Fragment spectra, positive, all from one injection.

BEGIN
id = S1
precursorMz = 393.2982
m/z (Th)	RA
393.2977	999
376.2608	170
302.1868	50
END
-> Ion formula C22H42NaO4+; adduct and structure open. This ion alone may not settle the call. Observed at 15.9 min.

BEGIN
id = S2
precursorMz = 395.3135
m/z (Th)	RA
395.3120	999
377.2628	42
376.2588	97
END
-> Ion formula C22H44NaO4+; adduct and structure open. This ion alone may not settle the call. Observed at 16.9 min.

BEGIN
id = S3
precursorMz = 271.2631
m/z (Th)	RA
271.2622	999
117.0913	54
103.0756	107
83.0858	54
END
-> Tentatively Methyl hexadecanoate, CCCCCCCCCCCCCCCC(=O)OC or a related isomer (C17H34O2, [M+H]+). Estimated probability 0.52. Observed at 17.9 min.
Structure candidates for C17H34O2 [M+H]+, most likely first: Methyl hexadecanoate, CCCCCCCCCCCCCCCC(=O)OC: 41% | Ethyl pentadecanoate, CCCCCCCCCCCCCCC(=O)OCC: 5% | dodecyl pentanoate, CCCCCCCCCCCCOC(=O)CCCC: 4% | not listed: 50%
Peak assignments: 271.2622 = C17H35O2+ precursor | 117.0913 = C6H13O2+ (C11H22 lost) | 103.0756 = C5H11O2+ (C12H24 lost) | 83.0858 = C6H11+ (C11H24O2 lost)

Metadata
Species: Burkholderia
Acquired on: impact
Medium: LB
Time: 48 h
Extract: solid-phase extraction
Study: Burkholderia trimethoprim LB
